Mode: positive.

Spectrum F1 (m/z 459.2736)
strong (>30%): 191.1068 [C12H15O2+] 135.0805 [C9H11O+]
medium (5-30%): 103.0391 [C4H7O3+] 173.0962 [C12H13O+] 57.0702 [C4H9+] 87.0441 [C4H7O2+] 329.1595 197.1173 [C11H17O3+] 121.0649 [C8H9O+] 89.0598 192.1102 165.0911 [C10H13O2+] 309.2065 [C18H29O4+]
weak (<5%): 69.0701 [C5H9+] 194.1024 323.1641 177.0911 83.0856 133.0860 209.1170 161.0962 179.1070 149.0960 235.1347 95.0855 81.0699 330.1630 441.3056
What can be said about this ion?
[M+H]+ of C27H38O6; best candidate, uncertain: CCCCOCCOCC(O)COc1ccc(C(C)(C)c2ccc(OCC3CO3)cc2)cc1. Likely class: Benzene and substituted derivatives. Retention time: 6.7 min.
Candidates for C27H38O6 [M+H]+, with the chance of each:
CCCCOCCOCC(O)COc1ccc(C(C)(C)c2ccc(OCC3CO3)cc2)cc1 0.65
none of these 0.35

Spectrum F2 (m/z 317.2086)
strong (>30%): 317.2088 [C18H30NaO3+ precursor]
medium (5-30%): 121.0649 [C8H9O+] 122.0682 89.0597 60.0447 272.0807
weak (<5%): 166.0945 133.0861 165.0911 [C10H13O2+] 93.0700 [C7H9+] 90.0630 135.0806 [C9H11O+] 295.0966 107.0855 [C8H11+] 69.0700 [C5H9+] 134.0886 290.0912 102.0914 277.2155 [C18H29O2+ (loss of HNaO)] 95.0856 [C7H11+] 94.0733 81.0699 [C6H9+] 83.0856 [C6H11+] 282.2789 210.1208 275.0700 300.2898 57.0702 [C4H9+]
Annotation?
Likely formula C18H30O3 ([M+Na]+, ion C18H30NaO3+). A better scan would help confirm this. Retention time: 6.8 min.

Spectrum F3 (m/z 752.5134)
strong (>30%): 89.0597 [C4H9O2+ (piece *CCOCCO)] 133.0860 [C6H13O3+ (piece *CCOCCOCCO)] 57.0702 [C4H9+ (piece *C(C)(C)C)]
medium (5-30%): 277.2162 [C18H29O2+ (piece *CCOCCOc1ccc(C(C)(C)CC(C)(C)C)cc1)] 87.0441 [C4H7O2+] 177.1125 [C8H17O4+ (piece *CCOCCOCCOCCO)] 121.0648 [C8H9O+] 233.1901 [C16H25O+ (piece *CCOc1ccc(C(C)(C)CC(C)(C)C)cc1)] 147.0805 [C10H11O+] 131.0704 [C6H11O3+] 752.5143 [C38H74NO13+ precursor] 165.0911 [C10H13O2+] 149.0961 [C10H13O+] 735.4876 [C38H71O13+ (loss of NH3)] 175.0968 [C8H15O4+] 135.0805 [C9H11O+] 321.2423 [C20H33O3+ (piece *CCOCCOCCOc1ccc(C(C)(C)CC(C)(C)C)cc1)]
weak (<5%): 163.1118 [C11H15O+] 221.1383 [C10H21O5+ (piece *CCOCCOCCOCCOCCO)] 177.1274 [C12H17O+] 209.1173 191.1067 278.2197 119.0492 259.2062 73.0648 623.3638 235.1330
Annotation?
[M+NH4]+ of C38H70O13, probably CC(C)(C)CC(C)(C)c1ccc(OCCOCCOCCOCCOCCOCCOCCOCCOCCOCCOCCOCCO)cc1. Likely class: Benzene and substituted derivatives. Retention time: 6.7 min.
Candidates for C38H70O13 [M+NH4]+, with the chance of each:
CC(C)(C)CC(C)(C)c1ccc(OCCOCCOCCOCCOCCOCCOCCOCCOCCOCCOCCOCCO)cc1 0.74
CCCCCCCCc1ccc(OCCOCCOCCOCCOCCOCCOCCOCCOCCOCCOCCOCCO)cc1 0.04
none of these 0.22

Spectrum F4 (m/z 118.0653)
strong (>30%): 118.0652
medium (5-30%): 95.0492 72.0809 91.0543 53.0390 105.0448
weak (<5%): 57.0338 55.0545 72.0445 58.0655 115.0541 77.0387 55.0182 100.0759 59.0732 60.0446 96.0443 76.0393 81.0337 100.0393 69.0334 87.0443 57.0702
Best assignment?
Tentative composition C8H8N+. Retention time: 6.7 min.

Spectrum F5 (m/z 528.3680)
strong (>30%): 186.1490 [C10H20NO2+] 377.3202 [C28H41+] 69.0700 [C5H9+] 395.3305 [C28H43O+]
medium (5-30%): 157.1012 [C12H13+] 134.0449 [C4H8NO4+] 57.0702 [C4H9+] 159.1169 [C12H15+] 83.0856 [C6H11+] 271.2059 [C19H27O+] 88.0393 [C3H6NO2+] 313.2738 [C19H37O3+] 103.0390 [C4H7O3+] 125.1326 [C9H17+] 81.0699 [C6H9+] 314.2772 95.0856 [C7H11+] 253.1954 [C19H25+] 378.3238 87.0441 [C4H7O2+] 326.3059 [C20H40NO2+] 109.1013 [C8H13+] 171.1169 [C13H15+] 107.0856 [C8H11+] 149.1326 [C11H17+] 121.0649 [C8H9O+] 93.0700 [C7H9+] 116.0343 [C4H6NO3+]
Best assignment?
Tentative composition C32H50NO5+. Another ion of the same compound would help confirm this. Retention time: 6.7 min.

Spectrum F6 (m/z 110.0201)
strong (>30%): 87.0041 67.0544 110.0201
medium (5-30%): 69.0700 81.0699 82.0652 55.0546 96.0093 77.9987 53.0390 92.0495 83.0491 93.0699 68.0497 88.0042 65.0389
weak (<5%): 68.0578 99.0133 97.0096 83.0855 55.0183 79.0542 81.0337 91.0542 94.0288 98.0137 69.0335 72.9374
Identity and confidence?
By mass alone: 65.0389 C5H5+. Retention time: 6.7 min.

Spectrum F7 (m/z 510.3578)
strong (>30%): 377.3200 [C28H41+]
medium (5-30%): 159.1168 [C12H15+] 157.1012 [C12H13+] 378.3234 69.0700 [C5H9+] 171.1168 [C13H15+]
weak (<5%): 253.1953 149.1325 83.0855 197.1326 134.0448 339.2893 57.0702 81.0699 107.0856 251.1793 135.1169 95.0856 97.1012 160.1201 93.0699 185.1324 109.1013 158.1045 211.1482 111.1169
Identity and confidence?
Tentative composition C32H48NO4+. Retention time: 6.7 min.

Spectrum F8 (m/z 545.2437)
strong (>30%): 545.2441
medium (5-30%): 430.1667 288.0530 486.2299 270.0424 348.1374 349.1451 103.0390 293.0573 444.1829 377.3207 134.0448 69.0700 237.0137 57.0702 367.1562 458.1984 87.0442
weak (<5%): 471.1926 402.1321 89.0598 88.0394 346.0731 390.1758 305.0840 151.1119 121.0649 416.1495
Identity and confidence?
By mass alone: 151.1119 C10H15O+, 121.0649 C8H9O+, 103.0390 C4H7O3+, 89.0598 C4H9O2+, 88.0394 C3H6NO2+, 87.0442 C4H7O2+, 69.0700 C5H9+, 57.0702 C4H9+. Retention time: 6.8 min.

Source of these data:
Species: Alternaria
Acquired on: Q Exactive
Preparation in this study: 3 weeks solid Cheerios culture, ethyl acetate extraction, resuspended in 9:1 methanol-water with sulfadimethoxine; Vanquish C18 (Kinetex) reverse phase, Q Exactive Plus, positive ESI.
Material: fungal culture extract
Extract: ethyl acetate
Time: 3 weeks
Method: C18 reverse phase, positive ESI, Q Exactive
Dataset: Chemical and Genetic Fungal Diversity
Accession: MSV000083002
